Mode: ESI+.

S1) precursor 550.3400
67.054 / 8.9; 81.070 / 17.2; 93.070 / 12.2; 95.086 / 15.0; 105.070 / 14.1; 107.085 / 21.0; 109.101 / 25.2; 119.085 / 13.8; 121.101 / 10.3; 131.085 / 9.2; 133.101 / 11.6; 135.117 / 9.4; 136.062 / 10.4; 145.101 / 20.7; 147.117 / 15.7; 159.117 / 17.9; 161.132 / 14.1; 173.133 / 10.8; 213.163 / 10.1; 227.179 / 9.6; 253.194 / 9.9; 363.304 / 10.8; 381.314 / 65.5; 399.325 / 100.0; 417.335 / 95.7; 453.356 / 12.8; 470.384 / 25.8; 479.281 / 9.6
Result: Ion formula C27H52NO8S+; adduct and structure open. RT 401 s.

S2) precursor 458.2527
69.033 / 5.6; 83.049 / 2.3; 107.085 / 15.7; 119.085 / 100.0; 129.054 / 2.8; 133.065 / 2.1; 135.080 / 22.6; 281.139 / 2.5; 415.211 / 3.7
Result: Formula candidates: C26H36NO6+ (score 0.87, explains 96%). Under C26H36NO6+: peaks explained: 135.080 C9H11O+, 119.085 C9H11+, 107.085 C8H11+, 69.033 C4H5O+. RT 402 s.

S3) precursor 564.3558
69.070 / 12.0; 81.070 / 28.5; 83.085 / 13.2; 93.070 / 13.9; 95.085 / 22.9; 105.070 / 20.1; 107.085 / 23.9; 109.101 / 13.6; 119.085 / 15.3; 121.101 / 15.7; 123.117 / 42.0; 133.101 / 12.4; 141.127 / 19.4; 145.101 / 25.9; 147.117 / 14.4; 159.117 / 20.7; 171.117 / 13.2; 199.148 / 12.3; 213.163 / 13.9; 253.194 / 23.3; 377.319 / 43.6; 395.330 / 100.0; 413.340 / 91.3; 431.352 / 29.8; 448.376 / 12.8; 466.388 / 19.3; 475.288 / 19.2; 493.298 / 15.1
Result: Ion C28H54NO8S+, likely [M+NH4]+ of C28H50O8S; structure open. Class: Steroids and steroid derivatives. Estimated probability 0.85. RT 406 s.
Structure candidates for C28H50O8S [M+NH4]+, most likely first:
CC(CCC(C)(O)C(C)(C)OS(=O)(=O)O)C1CCC2C3C(O)CC4CC(O)CCC4(C)C3CC(O)C12C (in silico), p=13%
not listed, p=87%
Fragment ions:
493.298 = C28H45O5S+ loss of H9NO3
475.288 = C28H43O4S+ loss of H11NO4
466.388 = C28H52NO4+ loss of H2O4S
253.194 = C19H25+
213.163 = C16H21+
199.148 = C15H19+
171.117 = C13H15+
159.117 = C12H15+
147.117 = C11H15+
145.101 = C11H13+
141.127 = C9H17O+
133.101 = C10H13+
123.117 = C9H15+
121.101 = C9H13+
119.085 = C9H11+
109.101 = C8H13+
107.085 = C8H11+
105.070 = C8H9+
95.085 = C7H11+
93.070 = C7H9+
83.085 = C6H11+
81.070 = C6H9+
69.070 = C5H9+

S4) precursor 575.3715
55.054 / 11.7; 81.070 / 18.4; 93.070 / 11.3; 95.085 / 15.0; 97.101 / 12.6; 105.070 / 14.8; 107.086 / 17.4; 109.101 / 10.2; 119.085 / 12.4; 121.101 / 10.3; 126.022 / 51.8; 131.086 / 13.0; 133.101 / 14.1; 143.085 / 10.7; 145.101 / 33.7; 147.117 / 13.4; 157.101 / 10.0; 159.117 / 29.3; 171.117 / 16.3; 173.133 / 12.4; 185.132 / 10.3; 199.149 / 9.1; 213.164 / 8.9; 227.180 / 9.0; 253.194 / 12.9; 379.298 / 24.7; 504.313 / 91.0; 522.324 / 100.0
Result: Tentatively CC(CCCC(C)C1CCC2C3C(O)CC4CC(O)CCC4(C)C3CC(O)C12C)C(=O)NCCS(=O)(=O)O or a related isomer (C29H51NO7S, [M+NH4]+). Class: Steroids and steroid derivatives. Estimated probability 0.53. RT 406 s.
Structure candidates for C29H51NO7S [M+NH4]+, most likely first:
CC(CCCC(C)C1CCC2C3C(O)CC4CC(O)CCC4(C)C3CC(O)C12C)C(=O)NCCS(=O)(=O)O, p=27%
CC(CCCC(C)C1CCC2C3C(O)CC4CC(O)CC(O)C4(C)C3CCC12C)C(=O)NCCS(=O)(=O)O, p=3%
not listed, p=70%
Fragment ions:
522.324 = C29H48NO5S+ loss of 2 H2O + NH3
504.313 = C29H46NO4S+ loss of H9NO3
253.194 = C19H25+
227.180 = C17H23+
213.164 = C16H21+
199.149 = C15H19+
185.132 = C14H17+
173.133 = C13H17+
171.117 = C13H15+
159.117 = C12H15+
157.101 = C12H13+
147.117 = C11H15+
145.101 = C11H13+
143.085 = C11H11+
133.101 = C10H13+
131.086 = C10H11+
126.022 = C2H8NO3S+
121.101 = C9H13+
119.085 = C9H11+
109.101 = C8H13+
107.086 = C8H11+
105.070 = C8H9+
97.101 = C7H13+
95.085 = C7H11+
93.070 = C7H9+
81.070 = C6H9+
55.054 = C4H7+

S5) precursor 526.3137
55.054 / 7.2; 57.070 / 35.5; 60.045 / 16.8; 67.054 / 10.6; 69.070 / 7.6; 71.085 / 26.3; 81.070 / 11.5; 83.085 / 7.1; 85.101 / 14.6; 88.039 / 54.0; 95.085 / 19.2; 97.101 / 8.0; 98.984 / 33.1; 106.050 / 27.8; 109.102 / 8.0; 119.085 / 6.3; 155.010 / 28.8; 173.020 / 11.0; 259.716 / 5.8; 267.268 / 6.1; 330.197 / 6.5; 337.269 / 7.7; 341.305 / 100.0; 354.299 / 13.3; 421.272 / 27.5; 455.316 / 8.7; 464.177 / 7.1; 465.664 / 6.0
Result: Tentatively the lipid LPS 18:0 (C24H48NO9P, [M+H]+). Estimated probability 0.69. RT 409 s.
Fragment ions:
421.272 = C21H42O6P+
354.299 = C21H40NO3+
341.305 = C21H41O3+
267.268 = C18H35O+
173.020 = C3H10O6P+
155.010 = C3H8O5P+
119.085 = C9H11+
109.102 = C8H13+
106.050 = C3H8NO3+
98.984 = H4O4P+
97.101 = C7H13+
95.085 = C7H11+
88.039 = C3H6NO2+
85.101 = C6H13+
83.085 = C6H11+
81.070 = C6H9+
71.085 = C5H11+
69.070 = C5H9+
67.054 = C5H7+
60.045 = C2H6NO+
57.070 = C4H9+
55.054 = C4H7+

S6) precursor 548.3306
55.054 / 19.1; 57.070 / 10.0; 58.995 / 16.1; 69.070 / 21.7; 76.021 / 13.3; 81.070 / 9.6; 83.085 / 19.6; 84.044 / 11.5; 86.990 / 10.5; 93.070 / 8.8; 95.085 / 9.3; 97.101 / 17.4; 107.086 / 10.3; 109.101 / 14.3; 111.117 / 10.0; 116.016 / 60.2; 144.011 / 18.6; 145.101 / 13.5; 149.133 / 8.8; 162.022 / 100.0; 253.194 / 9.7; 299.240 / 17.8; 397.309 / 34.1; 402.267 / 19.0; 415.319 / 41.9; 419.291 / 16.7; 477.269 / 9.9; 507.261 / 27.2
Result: Ion formula probably C25H52NNaO8P+. Another ion of the same compound would help confirm this. RT 409 s.

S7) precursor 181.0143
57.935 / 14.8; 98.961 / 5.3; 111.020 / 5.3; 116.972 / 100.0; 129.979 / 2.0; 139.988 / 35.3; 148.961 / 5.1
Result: Likely inorganic or metal-containing ion. Estimated probability 0.80. RT 409 s.

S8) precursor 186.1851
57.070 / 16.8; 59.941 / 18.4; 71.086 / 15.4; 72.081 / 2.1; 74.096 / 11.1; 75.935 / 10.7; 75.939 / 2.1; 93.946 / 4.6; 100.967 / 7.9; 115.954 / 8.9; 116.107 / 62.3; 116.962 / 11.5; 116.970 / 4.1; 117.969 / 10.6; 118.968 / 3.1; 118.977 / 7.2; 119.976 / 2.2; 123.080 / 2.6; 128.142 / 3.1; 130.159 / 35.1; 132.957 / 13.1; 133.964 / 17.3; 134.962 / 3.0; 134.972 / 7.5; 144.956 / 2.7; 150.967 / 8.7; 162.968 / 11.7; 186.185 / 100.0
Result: Ion C11H24NO+, likely [M+H]+ of C11H23NO; structure open. Estimated probability 0.90. RT 410 s.
Structure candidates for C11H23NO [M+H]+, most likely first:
N-octylpropanamide, CCCCCCCCNC(=O)CC, p=12%
N-pentylhexanamide, CCCCCNC(=O)CCCCC, p=6%
CCC(C)CNC(=O)C(C)C(C)C (in silico), p=5%
3-methyl-N-(2-methylbutyl)pentanamide, CCC(C)CNC(=O)CC(C)CC, p=5%
N-[(2S)-2-methylbutyl]hexanamide, CCCCCC(=O)NCC(C)CC, p=3%
not listed, p=69%
Fragment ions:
186.185 = C11H24NO+ (precursor)
130.159 = C8H20N+ loss of C3H4O
128.142 = C8H18N+ loss of C3H6O
116.107 = C6H14NO+ loss of C5H10
74.096 = C4H12N+
71.086 = C5H11+
57.070 = C4H9+

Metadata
Sample origin: Mus musculus
Acquired on: Q Exactive
Study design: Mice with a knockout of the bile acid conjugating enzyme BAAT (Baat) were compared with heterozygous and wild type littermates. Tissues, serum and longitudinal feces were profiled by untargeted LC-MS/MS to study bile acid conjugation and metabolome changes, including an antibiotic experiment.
Material: gallbladder
Extract: 70% methanol
Genotype: Baat knockout
Title: BAAT knockout mouse metabolome
MassIVE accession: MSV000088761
